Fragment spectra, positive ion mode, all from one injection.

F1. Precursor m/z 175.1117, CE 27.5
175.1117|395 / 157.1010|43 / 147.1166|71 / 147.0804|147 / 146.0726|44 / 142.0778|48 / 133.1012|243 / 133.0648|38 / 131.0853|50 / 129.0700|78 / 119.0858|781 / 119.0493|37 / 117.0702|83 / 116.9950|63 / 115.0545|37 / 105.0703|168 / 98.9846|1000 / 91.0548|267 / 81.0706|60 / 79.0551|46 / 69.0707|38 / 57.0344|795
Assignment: Precursor loses C2H4 to 147.0804, C2H2O to 133.1012. Composition C12H15O+; not identified further. (p = 1.00).

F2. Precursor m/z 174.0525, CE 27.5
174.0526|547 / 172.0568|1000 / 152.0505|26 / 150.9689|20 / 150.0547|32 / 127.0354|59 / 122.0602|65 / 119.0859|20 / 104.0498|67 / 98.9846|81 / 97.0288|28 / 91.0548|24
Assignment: Small ions: 122.0602 C7H8NO+, 104.0498 C7H6N+.

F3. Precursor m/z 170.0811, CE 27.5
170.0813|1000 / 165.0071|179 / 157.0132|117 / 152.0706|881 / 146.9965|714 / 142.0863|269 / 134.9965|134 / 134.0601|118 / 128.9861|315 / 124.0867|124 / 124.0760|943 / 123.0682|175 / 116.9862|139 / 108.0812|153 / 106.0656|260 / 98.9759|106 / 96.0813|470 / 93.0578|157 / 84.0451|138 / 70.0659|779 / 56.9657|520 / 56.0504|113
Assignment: Precursor loses H2O to 152.0706, CO to 142.0863, CH2O2 to 124.0760, C2H2O3 to 96.0813. Ion C8H12NO3+, likely [M+H]+ of C8H11NO3; structure open. (p = 0.90).
Ranked candidates for C8H11NO3 [M+H]+: pyridoxine, Cc1ncc(CO)c(CO)c1O, p=0.10; none of these, p=0.90

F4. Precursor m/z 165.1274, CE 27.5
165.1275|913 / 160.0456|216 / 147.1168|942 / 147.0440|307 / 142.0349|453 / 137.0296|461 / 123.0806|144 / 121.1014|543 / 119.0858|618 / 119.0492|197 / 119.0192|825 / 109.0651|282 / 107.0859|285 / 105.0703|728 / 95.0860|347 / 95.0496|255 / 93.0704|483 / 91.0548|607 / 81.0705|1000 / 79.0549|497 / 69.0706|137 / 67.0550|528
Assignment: Precursor loses H2O to 147.1168, C3H6 to 123.0806, C2H6O to 119.0858, C4H8 to 109.0651. Ion C11H17O+, likely [M+H]+ of C11H16O; structure open. (p = 0.79).
Ranked candidates for C11H16O [M+H]+: bicyclo[5.3.1]undec-7-en-2-one, O=C1CCCCC2=CCCC1C2, p=0.10; none of these, p=0.90

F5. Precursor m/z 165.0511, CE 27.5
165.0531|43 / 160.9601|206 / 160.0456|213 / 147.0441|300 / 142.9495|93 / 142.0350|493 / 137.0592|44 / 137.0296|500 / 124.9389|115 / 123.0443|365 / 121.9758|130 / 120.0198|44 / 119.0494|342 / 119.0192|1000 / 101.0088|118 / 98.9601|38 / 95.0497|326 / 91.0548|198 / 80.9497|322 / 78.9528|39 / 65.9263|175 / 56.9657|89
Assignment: Likely magnesium adduct ion: MgC6H9N2O2+. (p = 0.69).

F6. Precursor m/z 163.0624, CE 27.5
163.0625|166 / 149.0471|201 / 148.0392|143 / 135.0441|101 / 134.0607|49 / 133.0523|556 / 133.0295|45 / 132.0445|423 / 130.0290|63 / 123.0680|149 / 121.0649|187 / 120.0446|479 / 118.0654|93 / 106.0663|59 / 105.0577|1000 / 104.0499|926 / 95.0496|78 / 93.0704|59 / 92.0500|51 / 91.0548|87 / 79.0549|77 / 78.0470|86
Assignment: Precursor loses CH2O to 133.0523. Small ions: 148.0392 C8H6NO2+, 121.0649 C8H9O+, 118.0654 C8H8N+, 104.0499 C7H6N+, 95.0496 C6H7O+, 93.0704 C7H9+, 92.0500 C6H6N+, 91.0548 C7H7+.

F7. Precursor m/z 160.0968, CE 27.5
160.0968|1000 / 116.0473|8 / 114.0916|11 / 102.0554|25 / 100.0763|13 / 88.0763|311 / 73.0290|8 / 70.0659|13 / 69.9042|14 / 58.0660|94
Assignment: [M+H]+ of C7H13NO3; best candidate, uncertain: Betonicine, C[N+]1(C)CC(O)CC1C(=O)[O-]. (p = 0.69).
Ranked candidates for C7H13NO3 [M+H]+: Betonicine, C[N+]1(C)CC(O)CC1C(=O)[O-], p=0.69; none of these, p=0.31

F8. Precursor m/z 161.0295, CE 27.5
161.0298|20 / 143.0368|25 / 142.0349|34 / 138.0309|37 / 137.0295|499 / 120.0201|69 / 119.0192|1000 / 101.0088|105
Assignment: Likely magnesium adduct ion: MgC4H9O5+. (p = 0.83).

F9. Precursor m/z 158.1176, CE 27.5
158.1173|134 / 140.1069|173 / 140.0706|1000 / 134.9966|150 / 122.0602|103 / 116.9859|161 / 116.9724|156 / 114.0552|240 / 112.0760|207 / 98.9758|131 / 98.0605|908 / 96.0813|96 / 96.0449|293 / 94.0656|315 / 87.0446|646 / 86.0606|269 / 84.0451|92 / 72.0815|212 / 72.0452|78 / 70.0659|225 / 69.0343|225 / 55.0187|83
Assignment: Precursor loses H2O to 140.1069, C2H6O to 112.0760. Ion C8H16NO2+, likely [M+H]+ of C8H15NO2; structure open. (p = 0.91).

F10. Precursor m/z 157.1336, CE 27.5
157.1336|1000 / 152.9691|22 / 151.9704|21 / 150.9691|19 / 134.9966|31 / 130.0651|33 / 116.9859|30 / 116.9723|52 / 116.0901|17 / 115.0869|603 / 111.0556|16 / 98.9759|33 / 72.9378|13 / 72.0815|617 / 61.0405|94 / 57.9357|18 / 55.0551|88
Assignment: Precursor loses C3H6 to 115.0869. Ion C8H17N2O+, likely [M+H]+ of C8H16N2O; structure open. (p = 0.85).

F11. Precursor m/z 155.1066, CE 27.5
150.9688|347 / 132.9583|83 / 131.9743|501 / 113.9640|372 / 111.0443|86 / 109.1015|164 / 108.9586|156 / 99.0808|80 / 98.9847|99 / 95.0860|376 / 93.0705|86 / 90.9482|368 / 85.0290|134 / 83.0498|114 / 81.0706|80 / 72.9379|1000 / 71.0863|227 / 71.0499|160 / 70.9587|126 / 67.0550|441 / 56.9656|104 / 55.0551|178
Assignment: Precursor loses CH2O2 to 109.1015, C2H4O2 to 95.0860. Composition C9H15O2+; not identified further. Some main peaks are unassigned, so the spectrum may be mixed.

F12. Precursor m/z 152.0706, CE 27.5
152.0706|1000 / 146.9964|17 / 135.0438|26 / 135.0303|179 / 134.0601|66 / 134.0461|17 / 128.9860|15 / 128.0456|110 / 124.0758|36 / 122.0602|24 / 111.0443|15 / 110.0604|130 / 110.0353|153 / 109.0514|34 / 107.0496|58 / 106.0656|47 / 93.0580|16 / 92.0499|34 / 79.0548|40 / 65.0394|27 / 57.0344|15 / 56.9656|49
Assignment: Precursor loses H2O to 134.0601, C2H2O to 110.0604, CH3NO to 107.0496, CH2O2 to 106.0656. Ion C8H10NO2+, likely [M+H]+ of C8H9NO2; structure open.

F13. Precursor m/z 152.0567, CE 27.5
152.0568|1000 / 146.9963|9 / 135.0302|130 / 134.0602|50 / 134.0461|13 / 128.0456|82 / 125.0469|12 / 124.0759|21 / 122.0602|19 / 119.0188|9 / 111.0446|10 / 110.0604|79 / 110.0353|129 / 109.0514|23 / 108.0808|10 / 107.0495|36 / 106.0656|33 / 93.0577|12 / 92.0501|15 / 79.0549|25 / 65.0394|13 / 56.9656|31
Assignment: Precursor loses NH3 to 135.0302, H2O to 134.0461, HNCO to 109.0514. Composition C5H6N5O+; not identified further.

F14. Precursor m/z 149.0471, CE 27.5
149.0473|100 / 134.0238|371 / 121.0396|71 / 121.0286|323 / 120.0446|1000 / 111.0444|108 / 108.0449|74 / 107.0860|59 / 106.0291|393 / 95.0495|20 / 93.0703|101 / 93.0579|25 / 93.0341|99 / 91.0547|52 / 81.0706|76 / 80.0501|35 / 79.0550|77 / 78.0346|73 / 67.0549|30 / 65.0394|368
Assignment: Small ions: 121.0396 C6H5N2O+, 111.0444 C6H7O2+, 108.0449 C6H6NO+, 93.0341 C6H5O+, 91.0547 C7H7+.

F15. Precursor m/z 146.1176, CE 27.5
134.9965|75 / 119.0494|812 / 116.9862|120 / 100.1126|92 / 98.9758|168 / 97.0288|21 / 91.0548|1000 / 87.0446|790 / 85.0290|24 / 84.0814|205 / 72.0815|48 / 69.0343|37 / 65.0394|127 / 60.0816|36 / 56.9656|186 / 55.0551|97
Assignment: Precursor loses C3H9N to 87.0446. Composition C7H16NO2+; not identified further. Some main peaks are unassigned, so the spectrum may be mixed.

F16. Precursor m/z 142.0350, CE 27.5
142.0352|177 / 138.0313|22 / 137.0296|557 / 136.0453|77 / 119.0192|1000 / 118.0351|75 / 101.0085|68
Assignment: Likely magnesium adduct ion: MgC4H8NO3+. (p = 0.95).

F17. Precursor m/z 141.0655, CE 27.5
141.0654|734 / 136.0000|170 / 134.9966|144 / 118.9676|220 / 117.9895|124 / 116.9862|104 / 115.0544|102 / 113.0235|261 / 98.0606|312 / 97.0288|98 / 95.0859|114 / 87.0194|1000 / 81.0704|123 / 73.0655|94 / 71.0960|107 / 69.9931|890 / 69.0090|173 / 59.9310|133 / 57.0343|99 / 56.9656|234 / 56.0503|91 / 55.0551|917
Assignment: Precursor loses HNCO to 98.0606. Best ion formula, uncertain: C6H9N2O2+. (p = 0.78).

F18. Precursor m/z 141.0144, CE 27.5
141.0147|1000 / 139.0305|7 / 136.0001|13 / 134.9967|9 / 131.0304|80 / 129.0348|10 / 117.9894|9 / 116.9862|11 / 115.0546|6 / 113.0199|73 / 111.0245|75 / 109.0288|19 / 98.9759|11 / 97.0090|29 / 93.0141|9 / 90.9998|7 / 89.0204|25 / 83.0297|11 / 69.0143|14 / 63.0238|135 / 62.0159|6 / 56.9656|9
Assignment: Precursor loses CO to 113.0199.

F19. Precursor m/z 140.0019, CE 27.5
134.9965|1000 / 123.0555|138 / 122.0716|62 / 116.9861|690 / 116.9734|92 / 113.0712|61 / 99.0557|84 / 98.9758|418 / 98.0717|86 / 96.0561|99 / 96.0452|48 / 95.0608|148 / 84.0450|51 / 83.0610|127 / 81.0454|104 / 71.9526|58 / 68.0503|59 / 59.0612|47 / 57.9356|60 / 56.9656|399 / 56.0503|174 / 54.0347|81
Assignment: Likely inorganic or metal-containing ion. (p = 0.80).

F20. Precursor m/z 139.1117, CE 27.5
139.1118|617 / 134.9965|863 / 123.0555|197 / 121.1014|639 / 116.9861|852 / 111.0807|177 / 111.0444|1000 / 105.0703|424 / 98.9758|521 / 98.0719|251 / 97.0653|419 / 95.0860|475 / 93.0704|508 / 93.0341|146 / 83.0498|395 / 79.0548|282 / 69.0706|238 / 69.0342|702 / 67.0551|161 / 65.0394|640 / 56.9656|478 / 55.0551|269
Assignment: Precursor loses H2O to 121.1014, C3H6 to 97.0653, C2H6O to 93.0704, C4H8 to 83.0498. Ion C9H15O+, likely [M+H]+ of C9H14O; structure open. (p = 0.95).
Ranked candidates for C9H14O [M+H]+: Isophorone, CC1=CC(=O)CC(C)(C)C1, p=0.14; 3,4,5-trimethylcyclohex-2-en-1-one, CC1=CC(=O)CC(C)C1C, p=0.05; none of these, p=0.81

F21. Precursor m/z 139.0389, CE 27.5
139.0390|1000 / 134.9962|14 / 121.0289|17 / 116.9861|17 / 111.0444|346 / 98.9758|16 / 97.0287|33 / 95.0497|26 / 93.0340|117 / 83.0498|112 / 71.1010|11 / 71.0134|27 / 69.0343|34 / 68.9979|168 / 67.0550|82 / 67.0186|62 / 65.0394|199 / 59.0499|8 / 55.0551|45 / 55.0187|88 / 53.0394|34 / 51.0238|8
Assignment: Precursor loses CO to 111.0444, CH2O2 to 93.0340, C2H2O3 to 65.0394. Ion C7H7O3+, likely [M+H]+ of C7H6O3; structure open. (p = 0.86).
Ranked candidates for C7H6O3 [M+H]+: 3,6-dihydroxycyclohepta-2,4,6-trien-1-one, O=c1cc(O)ccc(O)c1, p=0.14; 6-methyl-4-oxopyran-2-carbaldehyde, Cc1cc(=O)cc(C=O)o1, p=0.10; 2-ethenyl-3-hydroxypyran-4-one, C=Cc1occc(=O)c1O, p=0.06; 3-ethenyl-4-hydroxypyran-2-one, C=Cc1c(O)ccoc1=O, p=0.04; none of these, p=0.66

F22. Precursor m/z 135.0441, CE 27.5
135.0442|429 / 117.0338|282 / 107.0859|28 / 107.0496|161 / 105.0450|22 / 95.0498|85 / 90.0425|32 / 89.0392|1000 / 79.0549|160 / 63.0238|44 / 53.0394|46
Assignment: Precursor loses H2O to 117.0338, CO to 107.0496, CH2O2 to 89.0392. Ion C8H7O2+, likely [M+H]+ of C8H6O2; structure open. (p = 0.82).

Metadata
Organism listed for the study: Artocarpus heterophyllus
Mass spectrometer: Q Exactive
Project: Reference metabolome of Artocarpus heterophyllus, several tissues, redundant spectra removed
